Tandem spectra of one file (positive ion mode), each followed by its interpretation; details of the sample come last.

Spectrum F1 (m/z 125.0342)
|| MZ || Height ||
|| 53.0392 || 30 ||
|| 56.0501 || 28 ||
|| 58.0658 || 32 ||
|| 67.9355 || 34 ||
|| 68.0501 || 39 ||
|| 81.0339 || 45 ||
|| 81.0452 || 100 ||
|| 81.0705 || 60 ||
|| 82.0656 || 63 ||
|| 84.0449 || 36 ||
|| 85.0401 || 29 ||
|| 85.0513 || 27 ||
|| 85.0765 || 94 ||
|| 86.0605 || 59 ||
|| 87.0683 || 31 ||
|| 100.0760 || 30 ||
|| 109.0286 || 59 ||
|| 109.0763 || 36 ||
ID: Likely formula C5H4N2O2 ([M+H]+, ion C5H5N2O2+). Some main peaks are unassigned, so the spectrum may be mixed. It comes off at 1381 s.

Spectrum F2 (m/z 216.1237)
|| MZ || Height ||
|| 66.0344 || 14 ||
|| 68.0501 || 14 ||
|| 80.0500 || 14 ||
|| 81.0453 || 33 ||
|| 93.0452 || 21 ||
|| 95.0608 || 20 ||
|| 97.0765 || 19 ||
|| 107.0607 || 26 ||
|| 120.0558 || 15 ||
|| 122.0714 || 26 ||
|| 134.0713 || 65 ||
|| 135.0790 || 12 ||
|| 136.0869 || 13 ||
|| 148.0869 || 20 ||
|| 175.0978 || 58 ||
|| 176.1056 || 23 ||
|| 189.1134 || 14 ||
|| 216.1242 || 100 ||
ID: The ion is C11H14N5+. A better scan would help confirm this. It comes off at 1116 s.
Fragment ions: m/z 66.0344 C4H4N+; m/z 68.0501 C4H6N+; m/z 80.0500 C5H6N+; m/z 81.0453 C4H5N2+; m/z 93.0452 C5H5N2+; m/z 95.0608 C5H7N2+; m/z 97.0765 C5H9N2+; m/z 107.0607 C6H7N2+; m/z 120.0558 C6H6N3+ (C5H8N2 lost); m/z 122.0714 C6H8N3+ (C5H6N2 lost); m/z 134.0713 C7H8N3+ (C4H6N2 lost); m/z 135.0790 C7H9N3+•; m/z 136.0869 C7H10N3+ (C4H4N2 lost); m/z 148.0869 C8H10N3+ (C3H4N2 lost); m/z 175.0978 C9H11N4+ (C2H3N lost); m/z 176.1056 C9H12N4+•; m/z 189.1134 C10H13N4+ (HCN lost); m/z 216.1242 precursor

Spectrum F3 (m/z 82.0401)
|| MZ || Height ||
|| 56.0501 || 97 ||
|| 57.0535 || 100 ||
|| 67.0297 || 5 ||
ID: Tentative composition C3H4N3+. May be an in-source fragment. Some main peaks are unassigned, so the spectrum may be mixed. It comes off at 1303 s.

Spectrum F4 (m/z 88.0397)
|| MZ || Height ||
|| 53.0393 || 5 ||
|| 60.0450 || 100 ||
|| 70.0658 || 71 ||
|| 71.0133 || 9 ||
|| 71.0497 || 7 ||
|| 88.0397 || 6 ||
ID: Likely formula C3H5NO2 ([M+H]+, ion C3H6NO2+). It comes off at 1392 s.
Fragment ions: m/z 60.0450 C2H6NO+ (CO lost); m/z 71.0133 C3H3O2+ (NH3 lost); m/z 88.0397 precursor
Chance of each structure for C3H5NO2 [M+H]+: Dehydroalanine, C=C(N)C(=O)O: 0.14; 2-Oxazolidinone, O=C1NCCO1: 0.14; Pyruvamide, CC(=O)C(N)=O: 0.12; 2-iminiopropanoate, CC(=N)C(=O)O: 0.06; 3-hydroxy-3-methylaziridin-2-one, CC1(O)NC1=O: 0.03; something else: 0.51

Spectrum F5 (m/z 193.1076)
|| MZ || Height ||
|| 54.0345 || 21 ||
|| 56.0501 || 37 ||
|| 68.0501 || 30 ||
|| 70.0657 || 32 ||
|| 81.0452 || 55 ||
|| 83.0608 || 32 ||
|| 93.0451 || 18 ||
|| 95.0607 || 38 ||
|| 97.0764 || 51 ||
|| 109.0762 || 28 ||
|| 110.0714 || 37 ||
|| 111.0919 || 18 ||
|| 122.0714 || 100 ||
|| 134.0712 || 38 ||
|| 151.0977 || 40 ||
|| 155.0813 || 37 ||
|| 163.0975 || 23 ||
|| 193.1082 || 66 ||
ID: Tentative composition C9H13N4O+. This ion alone may not settle the call. It comes off at 1191 s.
Fragment ions: m/z 54.0345 C3H4N+; m/z 56.0501 C3H6N+; m/z 68.0501 C4H6N+; m/z 70.0657 C4H8N+; m/z 81.0452 C4H5N2+; m/z 83.0608 C4H7N2+; m/z 93.0451 C5H5N2+; m/z 95.0607 C5H7N2+ (C4H6N2O lost); m/z 97.0764 C5H9N2+ (C4H4N2O lost); m/z 109.0762 C6H9N2+ (C3H4N2O lost); m/z 110.0714 C5H8N3+ (C4H5NO lost); m/z 111.0919 C6H11N2+ (C3H2N2O lost); m/z 122.0714 C6H8N3+ (C3H5NO lost); m/z 134.0712 C7H8N3+ (C2H5NO lost); m/z 151.0977 C7H11N4+ (C2H2O lost); m/z 163.0975 C8H11N4+ (CH2O lost); m/z 193.1082 precursor

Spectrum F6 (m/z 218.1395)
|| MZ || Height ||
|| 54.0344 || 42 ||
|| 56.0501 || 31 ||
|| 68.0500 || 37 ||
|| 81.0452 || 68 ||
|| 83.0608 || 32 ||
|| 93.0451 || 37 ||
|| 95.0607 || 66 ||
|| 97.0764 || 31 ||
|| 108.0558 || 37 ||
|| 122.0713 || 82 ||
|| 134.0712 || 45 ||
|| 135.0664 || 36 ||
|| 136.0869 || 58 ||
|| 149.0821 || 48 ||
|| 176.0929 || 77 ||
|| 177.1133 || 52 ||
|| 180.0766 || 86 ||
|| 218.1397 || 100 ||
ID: The ion is C11H16N5+. This ion alone may not settle the call. It comes off at 1264 s.
Fragment ions: m/z 54.0344 C3H4N+; m/z 56.0501 C3H6N+; m/z 68.0500 C4H6N+; m/z 81.0452 C4H5N2+; m/z 83.0608 C4H7N2+; m/z 93.0451 C5H5N2+; m/z 95.0607 C5H7N2+; m/z 97.0764 C5H9N2+; m/z 108.0558 C5H6N3+; m/z 122.0713 C6H8N3+ (C5H8N2 lost); m/z 134.0712 C7H8N3+ (C4H8N2 lost); m/z 135.0664 C6H7N4+ (C5H9N lost); m/z 136.0869 C7H10N3+ (C4H6N2 lost); m/z 149.0821 C7H9N4+ (C4H7N lost); m/z 176.0929 C8H10N5+ (C3H6 lost); m/z 218.1397 precursor

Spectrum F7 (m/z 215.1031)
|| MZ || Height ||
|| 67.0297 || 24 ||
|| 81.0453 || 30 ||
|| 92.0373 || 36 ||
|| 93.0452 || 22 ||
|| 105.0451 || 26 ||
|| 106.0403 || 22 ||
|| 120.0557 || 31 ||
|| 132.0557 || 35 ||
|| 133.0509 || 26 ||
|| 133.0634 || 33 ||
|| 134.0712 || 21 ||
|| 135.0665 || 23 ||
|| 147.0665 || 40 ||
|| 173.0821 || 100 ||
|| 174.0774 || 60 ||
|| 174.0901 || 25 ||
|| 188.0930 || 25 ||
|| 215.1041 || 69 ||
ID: Tentative composition C10H11N6+. This ion alone may not settle the call. It comes off at 1182 s.
Fragment ions: m/z 67.0297 C3H3N2+; m/z 81.0453 C4H5N2+; m/z 92.0373 C5H4N2+•; m/z 93.0452 C5H5N2+; m/z 105.0451 C6H5N2+; m/z 106.0403 C5H4N3+; m/z 120.0557 C6H6N3+ (C4H5N3 lost); m/z 132.0557 C7H6N3+ (C3H5N3 lost); m/z 133.0509 C6H5N4+ (C4H6N2 lost); m/z 133.0634 C7H7N3+•; m/z 134.0712 C7H8N3+ (C3H3N3 lost); m/z 135.0665 C6H7N4+ (C4H4N2 lost); m/z 147.0665 C7H7N4+ (C3H4N2 lost); m/z 173.0821 C9H9N4+ (CH2N2 lost); m/z 174.0774 C8H8N5+ (C2H3N lost); m/z 174.0901 C9H10N4+•; m/z 188.0930 C9H10N5+ (HCN lost); m/z 215.1041 precursor

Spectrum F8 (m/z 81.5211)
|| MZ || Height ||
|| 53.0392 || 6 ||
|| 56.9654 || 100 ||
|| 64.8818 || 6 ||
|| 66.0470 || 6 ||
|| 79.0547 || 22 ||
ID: Unassigned. It comes off at 1489 s.

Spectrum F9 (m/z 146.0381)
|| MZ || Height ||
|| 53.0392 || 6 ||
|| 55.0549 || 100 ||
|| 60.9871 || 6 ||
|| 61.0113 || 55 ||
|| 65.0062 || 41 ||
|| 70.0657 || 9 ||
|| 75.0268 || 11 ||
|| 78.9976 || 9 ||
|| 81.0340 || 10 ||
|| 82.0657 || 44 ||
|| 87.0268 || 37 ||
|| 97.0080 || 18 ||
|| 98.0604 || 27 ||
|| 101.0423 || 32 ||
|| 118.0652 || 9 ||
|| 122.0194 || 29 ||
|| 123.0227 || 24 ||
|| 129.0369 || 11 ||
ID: Fragments with one fitting formula: 98.0604 C5H8NO+, 82.0657 C5H8N+, 81.0340 C5H5O+, 70.0657 C4H8N+, 55.0549 C4H7+, 53.0392 C4H5+. It comes off at 1343 s.

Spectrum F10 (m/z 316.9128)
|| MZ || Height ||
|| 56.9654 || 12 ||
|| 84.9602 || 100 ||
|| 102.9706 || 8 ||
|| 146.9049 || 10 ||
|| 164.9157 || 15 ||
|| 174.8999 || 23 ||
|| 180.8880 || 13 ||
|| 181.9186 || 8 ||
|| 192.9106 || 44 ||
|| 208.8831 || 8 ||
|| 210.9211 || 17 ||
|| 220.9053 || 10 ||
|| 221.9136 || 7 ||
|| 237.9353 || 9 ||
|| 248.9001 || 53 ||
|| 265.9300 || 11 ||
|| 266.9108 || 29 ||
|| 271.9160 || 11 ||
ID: Reads as inorganic or metal-containing ion. It comes off at 1322 s.

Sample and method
Organism: Arabidopsis thaliana
MS platform: Q Exactive
Preparation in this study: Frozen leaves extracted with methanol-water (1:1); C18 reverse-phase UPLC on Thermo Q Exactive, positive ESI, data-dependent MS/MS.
Sample: material: leaves; treatment: wounding; time: 0 h after wounding; genotype: wild type (Col); method: C18 reverse phase, positive ESI, Q Exactive; setting: far-red enriched light; extract: methanol-water (1:1)
Project: Athaliana WT mutant 0-6h positive mode
MassIVE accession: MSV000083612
